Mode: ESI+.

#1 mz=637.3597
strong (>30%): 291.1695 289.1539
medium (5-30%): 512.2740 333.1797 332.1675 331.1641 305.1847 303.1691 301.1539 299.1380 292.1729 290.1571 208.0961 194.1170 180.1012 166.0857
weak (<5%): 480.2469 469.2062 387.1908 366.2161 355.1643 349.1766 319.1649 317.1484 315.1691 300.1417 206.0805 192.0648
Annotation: Best ion formula, uncertain: C35H49N4O7+. Confidence 0.72. Eluted at 494 s.
Peaks:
  166.0857: C9H12NO2+
  180.1012: C10H14NO2+
  194.1170: C11H16NO2+
  208.0961: C11H14NO3+
  289.1539: C16H21N2O3+
  291.1695: C16H23N2O3+
  299.1380: C17H19N2O3+
  301.1539: C17H21N2O3+
  303.1691: C17H23N2O3+
  305.1847: C17H25N2O3+
  331.1641: C18H23N2O4+
  333.1797: C18H25N2O4+
  480.2469: C27H34N3O5+
  512.2740: C28H38N3O6+

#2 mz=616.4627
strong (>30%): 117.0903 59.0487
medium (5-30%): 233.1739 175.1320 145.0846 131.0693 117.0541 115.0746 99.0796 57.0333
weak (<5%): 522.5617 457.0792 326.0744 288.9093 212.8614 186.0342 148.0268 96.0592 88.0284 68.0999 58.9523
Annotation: Likely PPG (10), CC(O)COC(C)COC(C)COC(C)COC(C)COC(C)COC(C)COC(C)COC(C)COC(C)CO (C30H62O11, [M+NH4]+). Class: Organooxygen compounds. Confidence 0.79. Eluted at 498 s.
Peaks:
  57.0333: C3H5O+
  59.0487: C3H7O+
  99.0796: C6H11O+
  115.0746: C6H11O2+
  117.0541: C5H9O3+
  117.0903: C6H13O2+
  131.0693: C6H11O3+
  145.0846: C7H13O3+
  175.1320: C9H19O3+
  233.1739: C12H25O4+
Ranked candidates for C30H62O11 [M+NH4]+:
  PPG (10), CC(O)COC(C)COC(C)COC(C)COC(C)COC(C)COC(C)COC(C)COC(C)COC(C)CO, p=0.79
  CC(O)COC(C)COC(C)COC(C)COC(C)COCC(C)OCC(C)OCC(C)OCC(C)OCC(C)O, p=0.06
  not listed, p=0.15

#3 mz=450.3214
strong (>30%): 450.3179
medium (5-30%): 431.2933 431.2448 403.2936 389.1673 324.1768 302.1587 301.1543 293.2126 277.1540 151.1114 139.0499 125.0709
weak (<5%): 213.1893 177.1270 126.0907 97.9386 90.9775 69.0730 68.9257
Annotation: Ion formula C26H44NO5+; adduct and structure open. A better scan would help confirm this. Eluted at 481 s.

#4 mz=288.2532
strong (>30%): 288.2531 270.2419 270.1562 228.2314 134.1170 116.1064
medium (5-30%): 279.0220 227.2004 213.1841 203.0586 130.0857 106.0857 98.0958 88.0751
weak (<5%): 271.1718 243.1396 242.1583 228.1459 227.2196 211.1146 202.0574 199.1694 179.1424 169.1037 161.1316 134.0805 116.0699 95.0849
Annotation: Tentatively N,N-bis(2-hydroxypropyl)decanamide, CCCCCCCCCC(=O)N(CC(C)O)CC(C)O or a related isomer (C16H33NO3, [M+H]+). Class: Fatty Acyls. Confidence 0.50. Eluted at 495 s.
Peaks:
  88.0751: C4H10NO+
  95.0849: C7H11+
  98.0958: C6H12N+
  106.0857: C4H12NO2+
  116.0699: C5H10NO2+
  116.1064: C6H14NO+
  130.0857: C6H12NO2+
  134.0805: C5H12NO3+
  134.1170: C6H16NO2+
  213.1841: C13H25O2+ loss of C3H9NO
  227.2004: C14H27O2+ loss of C2H7NO
  228.2314: C14H30NO+ loss of C2H4O2
  270.2419: C16H32NO2+ loss of H2O
  288.2531: C16H34NO3+ (precursor)
Ranked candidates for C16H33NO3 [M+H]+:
  N,N-bis(2-hydroxypropyl)decanamide, CCCCCCCCCC(=O)N(CC(C)O)CC(C)O, p=0.26
  not listed, p=0.74

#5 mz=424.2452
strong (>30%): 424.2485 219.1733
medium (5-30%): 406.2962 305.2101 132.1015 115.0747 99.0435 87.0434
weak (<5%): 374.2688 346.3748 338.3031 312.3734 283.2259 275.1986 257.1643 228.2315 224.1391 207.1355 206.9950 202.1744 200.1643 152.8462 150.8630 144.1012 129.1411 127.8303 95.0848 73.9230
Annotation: By mass alone: 132.1015 C6H14NO2+, 115.0747 C6H11O2+, 99.0435 C5H7O2+, 87.0434 C4H7O2+. Candidate ion formulas, none certain: C19H39NO7P+ 0.40. Eluted at 488 s.

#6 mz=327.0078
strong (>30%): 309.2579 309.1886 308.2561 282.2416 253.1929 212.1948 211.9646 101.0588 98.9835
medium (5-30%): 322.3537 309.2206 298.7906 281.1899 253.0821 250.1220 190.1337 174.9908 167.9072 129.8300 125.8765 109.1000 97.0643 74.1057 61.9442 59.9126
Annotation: Best ion formula, uncertain: C9H19Cl3O4P+. Eluted at 489 s.

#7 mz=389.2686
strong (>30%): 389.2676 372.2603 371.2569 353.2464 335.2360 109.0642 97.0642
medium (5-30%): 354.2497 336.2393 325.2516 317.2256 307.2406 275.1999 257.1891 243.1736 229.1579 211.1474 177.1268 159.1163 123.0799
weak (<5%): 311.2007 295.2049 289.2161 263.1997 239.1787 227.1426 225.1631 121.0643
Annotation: Tentatively 12beta-Hydroxy-3-oxochol-4-en-24-oic Acid, CC(CCC(=O)O)C1CCC2C3CCC4=CC(=O)CCC4(C)C3CC(O)C12C or a related isomer (C24H36O4, [M+H]+). Class: Steroids and steroid derivatives. Confidence 0.51. Eluted at 490 s.
Peaks:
  97.0642: C6H9O+
  109.0642: C7H9O+
  121.0643: C8H9O+
  123.0799: C8H11O+
  159.1163: C12H15+
  177.1268: C12H17O+
  211.1474: C16H19+
  225.1631: C17H21+
  227.1426: C16H19O+
  229.1579: C16H21O+
  239.1787: C18H23+
  243.1736: C17H23O+
  257.1891: C18H25O+
  263.1997: C17H27O2+
  275.1999: C18H27O2+
  295.2049: C21H27O+ loss of C3H10O3
  307.2406: C23H31+ loss of CH6O4
  317.2256: C24H29+ loss of H8O4
  325.2516: C23H33O+ loss of CH2O2 + H2O
  335.2360: C24H31O+ loss of 3 H2O
  353.2464: C24H33O2+ loss of 2 H2O
  371.2569: C24H35O3+ loss of H2O
  389.2676: C24H37O4+ (precursor)
Ranked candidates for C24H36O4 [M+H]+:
  12beta-Hydroxy-3-oxochol-4-en-24-oic Acid, CC(CCC(=O)O)C1CCC2C3CCC4=CC(=O)CCC4(C)C3CC(O)C12C, p=0.34
  6beta-Hydroxy-3-oxochol-4-en-24-oic Acid, CC(CCC(=O)O)C1CCC2C3CC(O)C4=CC(=O)CCC4(C)C3CCC12C, p=0.05
  not listed, p=0.61

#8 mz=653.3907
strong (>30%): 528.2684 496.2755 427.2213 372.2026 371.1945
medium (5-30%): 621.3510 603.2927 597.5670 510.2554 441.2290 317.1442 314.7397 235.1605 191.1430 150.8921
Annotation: Best ion formula, uncertain: C36H53N4O7+. A better scan would help confirm this. Confidence 0.78. Eluted at 485 s.
Peaks:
  191.1430: C13H19O+
  317.1442: C12H21N4O6+
  371.1945: C21H27N2O4+
  372.2026: C21H28N2O4+•
  427.2213: C24H31N2O5+
  528.2684: C28H38N3O7+

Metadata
Source given for the study: environmental samples
Mass spectrometer: LTQ Orbitrap Elite
Material: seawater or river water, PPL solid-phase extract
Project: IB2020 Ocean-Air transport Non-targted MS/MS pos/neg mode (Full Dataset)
